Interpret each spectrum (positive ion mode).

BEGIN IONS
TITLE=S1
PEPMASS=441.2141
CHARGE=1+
328.077 6
237.123 36 C12H17N2O3+
227.102 6 C10H15N2O4+
215.140 19 C10H19N2O3+
205.097 21 C11H13N2O2+
191.118 9 C11H15N2O+
188.071 100 C11H10NO2+
166.087 79 C9H12NO2+
146.060 16 C9H8NO+
129.102 18 C6H13N2O+
120.081 38 C8H10N+
110.071 14 C5H8N3+
86.097 15 C5H12N+
84.081 21 C5H10N+
72.081 11 C4H10N+
70.065 71 C4H8N+
END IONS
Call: C23H29N4O5+; most likely C23H28N4O5 as [M+H]+. No structure assigned. Observed at 53 s.

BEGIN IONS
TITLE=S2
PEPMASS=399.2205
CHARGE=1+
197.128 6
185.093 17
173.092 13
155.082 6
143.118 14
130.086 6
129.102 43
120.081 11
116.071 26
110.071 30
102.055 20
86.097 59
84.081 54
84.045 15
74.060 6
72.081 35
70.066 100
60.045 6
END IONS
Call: Low-mass fragments fit 173.092 C7H13N2O3+, 155.082 C7H11N2O2+, 129.102 C6H13N2O+, 120.081 C8H10N+, 116.071 C5H10NO2+, 110.071 C5H8N3+, 102.055 C4H8NO2+, 86.097 C5H12N+, 84.081 C5H10N+, 84.045 C4H6NO+, 74.060 C3H8NO+, 72.081 C4H10N+, 70.066 C4H8N+, 60.045 C2H6NO+. Commonly read as 110.071 (histidine immonium), 86.097 (leucine or isoleucine immonium), 84.081 (lysine or pipecolate immonium), though other structures fit. Observed at 59 s.

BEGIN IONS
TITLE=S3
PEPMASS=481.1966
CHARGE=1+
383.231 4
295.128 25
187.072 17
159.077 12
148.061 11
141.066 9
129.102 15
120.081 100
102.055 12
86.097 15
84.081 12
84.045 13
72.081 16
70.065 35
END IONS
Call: Low-mass fragments fit 159.077 C6H11N2O3+, 141.066 C6H9N2O2+, 129.102 C6H13N2O+, 120.081 C8H10N+, 102.055 C4H8NO2+, 86.097 C5H12N+, 84.081 C5H10N+, 84.045 C4H6NO+, 72.081 C4H10N+, 70.065 C4H8N+. Commonly read as 120.081 (phenylalanine immonium), 86.097 (leucine or isoleucine immonium), 70.065 (proline immonium), though other structures fit. Observed at 70 s.

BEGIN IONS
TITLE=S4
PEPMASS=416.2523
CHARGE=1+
229.155 23 C11H21N2O3+ (loss of C7H13N3O3)
197.129 20 C10H17N2O2+
171.113 12 C8H15N2O2+
169.134 17 C9H17N2O+
155.082 9 C7H11N2O2+
147.077 45 C5H11N2O3+
143.118 12 C7H15N2O+
130.050 30 C5H8NO3+
129.102 30 C6H13N2O+
116.071 5 C5H10NO2+
101.071 5 C4H9N2O+
86.097 98 C5H12N+
84.081 29 C5H10N+
84.044 15 C4H6NO+
74.060 9 C3H8NO+
72.081 62 C4H10N+
70.066 100 C4H8N+
60.045 10 C2H6NO+
END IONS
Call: C18H34N5O6+; most likely C18H33N5O6 as [M+H]+. No structure assigned. Observed at 82 s.

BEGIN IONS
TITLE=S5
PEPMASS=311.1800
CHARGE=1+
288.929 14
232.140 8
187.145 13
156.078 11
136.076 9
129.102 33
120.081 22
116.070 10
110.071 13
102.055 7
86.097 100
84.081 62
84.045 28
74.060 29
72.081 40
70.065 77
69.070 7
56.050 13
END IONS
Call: Low-mass fragments fit 136.076 C8H10NO+, 129.102 C6H13N2O+, 120.081 C8H10N+, 116.070 C5H10NO2+, 110.071 C5H8N3+, 102.055 C4H8NO2+, 86.097 C5H12N+, 84.081 C5H10N+, 84.045 C4H6NO+, 74.060 C3H8NO+, 72.081 C4H10N+, 70.065 C4H8N+, 69.070 C5H9+, 56.050 C3H6N+. Commonly read as 120.081 (phenylalanine immonium), 86.097 (leucine or isoleucine immonium), 84.081 (lysine or pipecolate immonium), though other structures fit. Observed at 102 s.

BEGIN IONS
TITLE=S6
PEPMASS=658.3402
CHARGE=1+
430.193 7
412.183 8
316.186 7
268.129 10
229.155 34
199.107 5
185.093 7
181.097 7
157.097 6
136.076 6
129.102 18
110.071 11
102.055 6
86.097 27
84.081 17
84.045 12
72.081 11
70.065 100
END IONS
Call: Low-mass fragments fit 157.097 C7H13N2O2+, 136.076 C8H10NO+, 110.071 C5H8N3+, 102.055 C4H8NO2+, 86.097 C5H12N+, 84.081 C5H10N+, 84.045 C4H6NO+, 72.081 C4H10N+, 70.065 C4H8N+. Commonly read as 86.097 (leucine or isoleucine immonium), 84.081 (lysine or pipecolate immonium), 70.065 (proline immonium), though other structures fit. Observed at 145 s.

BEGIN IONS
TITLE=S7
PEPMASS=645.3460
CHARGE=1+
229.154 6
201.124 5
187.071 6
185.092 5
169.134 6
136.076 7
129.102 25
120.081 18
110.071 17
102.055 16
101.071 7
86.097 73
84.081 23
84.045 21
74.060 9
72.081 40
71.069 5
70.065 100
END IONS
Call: Low-mass fragments fit 169.134 C9H17N2O+, 136.076 C8H10NO+, 129.102 C6H13N2O+, 120.081 C8H10N+, 110.071 C5H8N3+, 102.055 C4H8NO2+, 101.071 C4H9N2O+, 86.097 C5H12N+, 84.081 C5H10N+, 84.045 C4H6NO+, 74.060 C3H8NO+, 72.081 C4H10N+, 70.065 C4H8N+. Commonly read as 120.081 (phenylalanine immonium), 110.071 (histidine immonium), 86.097 (leucine or isoleucine immonium), though other structures fit. Observed at 176 s.

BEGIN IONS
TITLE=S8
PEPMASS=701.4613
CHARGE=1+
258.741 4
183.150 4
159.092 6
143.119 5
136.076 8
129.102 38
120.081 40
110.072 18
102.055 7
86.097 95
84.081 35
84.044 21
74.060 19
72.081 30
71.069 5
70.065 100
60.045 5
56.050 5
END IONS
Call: Low-mass fragments fit 159.092 C10H11N2+, 136.076 C8H10NO+, 129.102 C6H13N2O+, 120.081 C8H10N+, 110.072 C5H8N3+, 102.055 C4H8NO2+, 86.097 C5H12N+, 84.081 C5H10N+, 84.044 C4H6NO+, 74.060 C3H8NO+, 72.081 C4H10N+, 70.065 C4H8N+. Commonly read as 120.081 (phenylalanine immonium), 110.072 (histidine immonium), 86.097 (leucine or isoleucine immonium), though other structures fit. Observed at 222 s.

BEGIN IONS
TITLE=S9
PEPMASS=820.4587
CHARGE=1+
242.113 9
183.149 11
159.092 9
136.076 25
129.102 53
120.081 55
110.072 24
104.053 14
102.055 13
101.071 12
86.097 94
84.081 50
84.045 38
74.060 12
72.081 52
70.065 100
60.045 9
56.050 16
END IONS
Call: Low-mass fragments fit 159.092 C10H11N2+, 136.076 C8H10NO+, 129.102 C6H13N2O+, 120.081 C8H10N+, 110.072 C5H8N3+, 102.055 C4H8NO2+, 101.071 C4H9N2O+, 86.097 C5H12N+, 84.081 C5H10N+, 84.045 C4H6NO+, 74.060 C3H8NO+, 72.081 C4H10N+, 70.065 C4H8N+, 60.045 C2H6NO+, 56.050 C3H6N+. Commonly read as 136.076 (tyrosine immonium), 120.081 (phenylalanine immonium), 110.072 (histidine immonium), though other structures fit. Observed at 233 s.

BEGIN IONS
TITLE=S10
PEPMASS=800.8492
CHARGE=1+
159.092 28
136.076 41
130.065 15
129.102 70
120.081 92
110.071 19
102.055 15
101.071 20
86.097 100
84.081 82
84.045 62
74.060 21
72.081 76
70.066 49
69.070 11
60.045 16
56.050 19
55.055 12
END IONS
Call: Low-mass fragments fit 159.092 C10H11N2+, 136.076 C8H10NO+, 130.065 C9H8N+, 129.102 C6H13N2O+, 120.081 C8H10N+, 110.071 C5H8N3+, 102.055 C4H8NO2+, 101.071 C4H9N2O+, 86.097 C5H12N+, 84.081 C5H10N+, 84.045 C4H6NO+, 74.060 C3H8NO+, 72.081 C4H10N+, 70.066 C4H8N+, 69.070 C5H9+, 60.045 C2H6NO+, 56.050 C3H6N+, 55.055 C4H7+. Commonly read as 159.092 (tryptophan immonium), 136.076 (tyrosine immonium), 130.065 (indole methylene), though other structures fit. Observed at 235 s.

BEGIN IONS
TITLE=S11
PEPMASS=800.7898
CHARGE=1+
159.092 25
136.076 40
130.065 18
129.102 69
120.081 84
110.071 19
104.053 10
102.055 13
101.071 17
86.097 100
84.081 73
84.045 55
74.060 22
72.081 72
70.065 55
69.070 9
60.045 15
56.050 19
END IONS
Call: Low-mass fragments fit 159.092 C10H11N2+, 136.076 C8H10NO+, 130.065 C9H8N+, 129.102 C6H13N2O+, 120.081 C8H10N+, 110.071 C5H8N3+, 102.055 C4H8NO2+, 101.071 C4H9N2O+, 86.097 C5H12N+, 84.081 C5H10N+, 84.045 C4H6NO+, 74.060 C3H8NO+, 72.081 C4H10N+, 70.065 C4H8N+, 69.070 C5H9+, 60.045 C2H6NO+, 56.050 C3H6N+. Commonly read as 159.092 (tryptophan immonium), 136.076 (tyrosine immonium), 130.065 (indole methylene), though other structures fit. Observed at 235 s.

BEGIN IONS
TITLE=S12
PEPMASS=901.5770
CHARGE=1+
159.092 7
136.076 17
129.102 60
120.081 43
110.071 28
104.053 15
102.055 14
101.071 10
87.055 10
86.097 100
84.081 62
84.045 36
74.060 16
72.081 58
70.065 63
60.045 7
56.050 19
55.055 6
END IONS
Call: Low-mass fragments fit 159.092 C10H11N2+, 136.076 C8H10NO+, 129.102 C6H13N2O+, 120.081 C8H10N+, 110.071 C5H8N3+, 102.055 C4H8NO2+, 101.071 C4H9N2O+, 87.055 C3H7N2O+, 86.097 C5H12N+, 84.081 C5H10N+, 84.045 C4H6NO+, 74.060 C3H8NO+, 72.081 C4H10N+, 70.065 C4H8N+, 60.045 C2H6NO+, 56.050 C3H6N+, 55.055 C4H7+. Commonly read as 136.076 (tyrosine immonium), 120.081 (phenylalanine immonium), 110.071 (histidine immonium), though other structures fit. Observed at 239 s.

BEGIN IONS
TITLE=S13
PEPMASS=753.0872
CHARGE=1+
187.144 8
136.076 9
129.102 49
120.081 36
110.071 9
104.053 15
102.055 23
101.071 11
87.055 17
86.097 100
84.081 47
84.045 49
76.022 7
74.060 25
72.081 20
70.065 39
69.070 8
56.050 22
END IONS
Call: Low-mass fragments fit 129.102 C6H13N2O+, 120.081 C8H10N+, 110.071 C5H8N3+, 102.055 C4H8NO2+, 101.071 C4H9N2O+, 87.055 C3H7N2O+, 86.097 C5H12N+, 84.081 C5H10N+, 84.045 C4H6NO+, 74.060 C3H8NO+, 72.081 C4H10N+, 70.065 C4H8N+, 69.070 C5H9+, 56.050 C3H6N+. Commonly read as 120.081 (phenylalanine immonium), 86.097 (leucine or isoleucine immonium), 84.081 (lysine or pipecolate immonium), though other structures fit. Observed at 241 s.

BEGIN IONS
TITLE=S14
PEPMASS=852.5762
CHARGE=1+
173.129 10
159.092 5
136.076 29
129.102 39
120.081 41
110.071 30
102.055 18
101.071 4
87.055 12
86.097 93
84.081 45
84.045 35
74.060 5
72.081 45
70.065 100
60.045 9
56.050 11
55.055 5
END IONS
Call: Low-mass fragments fit 159.092 C10H11N2+, 136.076 C8H10NO+, 129.102 C6H13N2O+, 120.081 C8H10N+, 110.071 C5H8N3+, 102.055 C4H8NO2+, 87.055 C3H7N2O+, 86.097 C5H12N+, 84.081 C5H10N+, 84.045 C4H6NO+, 74.060 C3H8NO+, 72.081 C4H10N+, 70.065 C4H8N+, 60.045 C2H6NO+, 56.050 C3H6N+. Commonly read as 136.076 (tyrosine immonium), 120.081 (phenylalanine immonium), 110.071 (histidine immonium), though other structures fit. Observed at 250 s.

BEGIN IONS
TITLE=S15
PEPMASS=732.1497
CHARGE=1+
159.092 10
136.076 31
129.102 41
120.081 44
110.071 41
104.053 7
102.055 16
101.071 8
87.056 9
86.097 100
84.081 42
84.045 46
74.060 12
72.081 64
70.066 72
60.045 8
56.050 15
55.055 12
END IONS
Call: Low-mass fragments fit 159.092 C10H11N2+, 136.076 C8H10NO+, 129.102 C6H13N2O+, 120.081 C8H10N+, 110.071 C5H8N3+, 102.055 C4H8NO2+, 101.071 C4H9N2O+, 87.056 C3H7N2O+, 86.097 C5H12N+, 84.081 C5H10N+, 84.045 C4H6NO+, 74.060 C3H8NO+, 72.081 C4H10N+, 70.066 C4H8N+, 60.045 C2H6NO+, 56.050 C3H6N+, 55.055 C4H7+. Commonly read as 136.076 (tyrosine immonium), 120.081 (phenylalanine immonium), 110.071 (histidine immonium), though other structures fit. Observed at 264 s.

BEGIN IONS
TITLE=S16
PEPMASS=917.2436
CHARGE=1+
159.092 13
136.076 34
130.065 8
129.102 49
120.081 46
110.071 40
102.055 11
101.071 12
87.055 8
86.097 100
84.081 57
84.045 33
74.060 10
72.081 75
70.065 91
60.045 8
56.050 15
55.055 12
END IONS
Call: Low-mass fragments fit 159.092 C10H11N2+, 136.076 C8H10NO+, 130.065 C9H8N+, 129.102 C6H13N2O+, 120.081 C8H10N+, 110.071 C5H8N3+, 102.055 C4H8NO2+, 101.071 C4H9N2O+, 87.055 C3H7N2O+, 86.097 C5H12N+, 84.081 C5H10N+, 84.045 C4H6NO+, 74.060 C3H8NO+, 72.081 C4H10N+, 70.065 C4H8N+, 60.045 C2H6NO+, 56.050 C3H6N+, 55.055 C4H7+. Commonly read as 136.076 (tyrosine immonium), 120.081 (phenylalanine immonium), 110.071 (histidine immonium), though other structures fit. Observed at 265 s.

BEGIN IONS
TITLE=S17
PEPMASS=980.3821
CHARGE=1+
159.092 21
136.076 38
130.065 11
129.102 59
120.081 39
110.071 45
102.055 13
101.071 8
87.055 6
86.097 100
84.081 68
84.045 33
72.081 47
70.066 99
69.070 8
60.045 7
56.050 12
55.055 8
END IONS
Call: Low-mass fragments fit 159.092 C10H11N2+, 136.076 C8H10NO+, 130.065 C9H8N+, 129.102 C6H13N2O+, 120.081 C8H10N+, 110.071 C5H8N3+, 102.055 C4H8NO2+, 101.071 C4H9N2O+, 87.055 C3H7N2O+, 86.097 C5H12N+, 84.081 C5H10N+, 84.045 C4H6NO+, 72.081 C4H10N+, 70.066 C4H8N+, 69.070 C5H9+, 60.045 C2H6NO+, 56.050 C3H6N+, 55.055 C4H7+. Commonly read as 159.092 (tryptophan immonium), 136.076 (tyrosine immonium), 120.081 (phenylalanine immonium), though other structures fit. Observed at 265 s.

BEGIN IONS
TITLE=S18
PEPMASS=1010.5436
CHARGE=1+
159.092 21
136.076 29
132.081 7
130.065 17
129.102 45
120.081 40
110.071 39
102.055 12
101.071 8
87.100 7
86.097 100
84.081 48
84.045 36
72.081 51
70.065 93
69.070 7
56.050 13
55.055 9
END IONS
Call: Low-mass fragments fit 159.092 C10H11N2+, 136.076 C8H10NO+, 132.081 C9H10N+, 130.065 C9H8N+, 129.102 C6H13N2O+, 120.081 C8H10N+, 110.071 C5H8N3+, 102.055 C4H8NO2+, 101.071 C4H9N2O+, 86.097 C5H12N+, 84.081 C5H10N+, 84.045 C4H6NO+, 72.081 C4H10N+, 70.065 C4H8N+, 69.070 C5H9+, 56.050 C3H6N+, 55.055 C4H7+. Commonly read as 159.092 (tryptophan immonium), 136.076 (tyrosine immonium), 130.065 (indole methylene), though other structures fit. Observed at 267 s.

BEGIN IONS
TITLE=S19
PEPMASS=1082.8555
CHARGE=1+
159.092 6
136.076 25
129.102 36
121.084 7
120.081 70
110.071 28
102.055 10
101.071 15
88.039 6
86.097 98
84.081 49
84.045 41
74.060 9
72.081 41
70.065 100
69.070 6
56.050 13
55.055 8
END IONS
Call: Low-mass fragments fit 159.092 C10H11N2+, 136.076 C8H10NO+, 129.102 C6H13N2O+, 120.081 C8H10N+, 110.071 C5H8N3+, 102.055 C4H8NO2+, 101.071 C4H9N2O+, 88.039 C3H6NO2+, 86.097 C5H12N+, 84.081 C5H10N+, 84.045 C4H6NO+, 74.060 C3H8NO+, 72.081 C4H10N+, 70.065 C4H8N+, 69.070 C5H9+, 56.050 C3H6N+, 55.055 C4H7+. Commonly read as 136.076 (tyrosine immonium), 120.081 (phenylalanine immonium), 110.071 (histidine immonium), though other structures fit. Observed at 272 s.

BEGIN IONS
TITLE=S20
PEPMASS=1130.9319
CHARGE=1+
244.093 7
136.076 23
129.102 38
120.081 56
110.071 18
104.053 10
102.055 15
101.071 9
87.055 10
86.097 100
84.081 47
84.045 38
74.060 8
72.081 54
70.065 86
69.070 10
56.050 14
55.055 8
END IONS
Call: Low-mass fragments fit 136.076 C8H10NO+, 129.102 C6H13N2O+, 120.081 C8H10N+, 110.071 C5H8N3+, 102.055 C4H8NO2+, 101.071 C4H9N2O+, 87.055 C3H7N2O+, 86.097 C5H12N+, 84.081 C5H10N+, 84.045 C4H6NO+, 74.060 C3H8NO+, 72.081 C4H10N+, 70.065 C4H8N+, 69.070 C5H9+, 56.050 C3H6N+, 55.055 C4H7+. Commonly read as 136.076 (tyrosine immonium), 120.081 (phenylalanine immonium), 110.071 (histidine immonium), though other structures fit. Observed at 283 s.

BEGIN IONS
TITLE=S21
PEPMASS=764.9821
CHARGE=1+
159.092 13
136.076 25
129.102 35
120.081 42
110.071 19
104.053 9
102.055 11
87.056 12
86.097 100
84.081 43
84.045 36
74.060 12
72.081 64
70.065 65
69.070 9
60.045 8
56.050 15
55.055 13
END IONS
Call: Low-mass fragments fit 159.092 C10H11N2+, 136.076 C8H10NO+, 129.102 C6H13N2O+, 120.081 C8H10N+, 110.071 C5H8N3+, 102.055 C4H8NO2+, 87.056 C3H7N2O+, 86.097 C5H12N+, 84.081 C5H10N+, 84.045 C4H6NO+, 74.060 C3H8NO+, 72.081 C4H10N+, 70.065 C4H8N+, 69.070 C5H9+, 60.045 C2H6NO+, 56.050 C3H6N+, 55.055 C4H7+. Commonly read as 136.076 (tyrosine immonium), 120.081 (phenylalanine immonium), 110.071 (histidine immonium), though other structures fit. Observed at 284 s.

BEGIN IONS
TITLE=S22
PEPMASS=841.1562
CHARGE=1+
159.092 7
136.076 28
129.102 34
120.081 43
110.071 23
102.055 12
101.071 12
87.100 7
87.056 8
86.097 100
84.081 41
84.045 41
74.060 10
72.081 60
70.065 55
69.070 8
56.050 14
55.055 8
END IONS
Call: Low-mass fragments fit 159.092 C10H11N2+, 136.076 C8H10NO+, 129.102 C6H13N2O+, 120.081 C8H10N+, 110.071 C5H8N3+, 102.055 C4H8NO2+, 101.071 C4H9N2O+, 87.056 C3H7N2O+, 86.097 C5H12N+, 84.081 C5H10N+, 84.045 C4H6NO+, 74.060 C3H8NO+, 72.081 C4H10N+, 70.065 C4H8N+, 69.070 C5H9+, 56.050 C3H6N+, 55.055 C4H7+. Commonly read as 136.076 (tyrosine immonium), 120.081 (phenylalanine immonium), 110.071 (histidine immonium), though other structures fit. Observed at 288 s.

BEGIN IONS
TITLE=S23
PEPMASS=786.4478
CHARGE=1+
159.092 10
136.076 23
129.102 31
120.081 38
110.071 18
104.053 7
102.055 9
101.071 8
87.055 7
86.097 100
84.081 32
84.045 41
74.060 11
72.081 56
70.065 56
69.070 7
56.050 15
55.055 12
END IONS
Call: Low-mass fragments fit 159.092 C10H11N2+, 136.076 C8H10NO+, 129.102 C6H13N2O+, 120.081 C8H10N+, 110.071 C5H8N3+, 102.055 C4H8NO2+, 101.071 C4H9N2O+, 87.055 C3H7N2O+, 86.097 C5H12N+, 84.081 C5H10N+, 84.045 C4H6NO+, 74.060 C3H8NO+, 72.081 C4H10N+, 70.065 C4H8N+, 69.070 C5H9+, 56.050 C3H6N+, 55.055 C4H7+. Commonly read as 136.076 (tyrosine immonium), 120.081 (phenylalanine immonium), 110.071 (histidine immonium), though other structures fit. Observed at 290 s.

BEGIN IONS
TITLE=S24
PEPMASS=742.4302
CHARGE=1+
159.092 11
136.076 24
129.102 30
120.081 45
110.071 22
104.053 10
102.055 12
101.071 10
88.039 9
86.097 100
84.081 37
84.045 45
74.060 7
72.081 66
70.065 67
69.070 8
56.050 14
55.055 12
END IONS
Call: Low-mass fragments fit 159.092 C10H11N2+, 136.076 C8H10NO+, 120.081 C8H10N+, 110.071 C5H8N3+, 102.055 C4H8NO2+, 101.071 C4H9N2O+, 88.039 C3H6NO2+, 86.097 C5H12N+, 84.081 C5H10N+, 84.045 C4H6NO+, 74.060 C3H8NO+, 72.081 C4H10N+, 70.065 C4H8N+, 69.070 C5H9+, 56.050 C3H6N+, 55.055 C4H7+. Commonly read as 136.076 (tyrosine immonium), 120.081 (phenylalanine immonium), 110.071 (histidine immonium), though other structures fit. Observed at 291 s.

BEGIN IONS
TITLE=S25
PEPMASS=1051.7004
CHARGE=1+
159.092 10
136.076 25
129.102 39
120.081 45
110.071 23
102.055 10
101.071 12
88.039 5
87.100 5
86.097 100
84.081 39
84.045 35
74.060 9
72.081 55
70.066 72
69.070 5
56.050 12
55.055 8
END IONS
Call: Low-mass fragments fit 159.092 C10H11N2+, 136.076 C8H10NO+, 120.081 C8H10N+, 110.071 C5H8N3+, 102.055 C4H8NO2+, 101.071 C4H9N2O+, 86.097 C5H12N+, 84.081 C5H10N+, 84.045 C4H6NO+, 74.060 C3H8NO+, 72.081 C4H10N+, 70.066 C4H8N+, 69.070 C5H9+, 56.050 C3H6N+, 55.055 C4H7+. Commonly read as 136.076 (tyrosine immonium), 120.081 (phenylalanine immonium), 110.071 (histidine immonium), though other structures fit. Observed at 291 s.
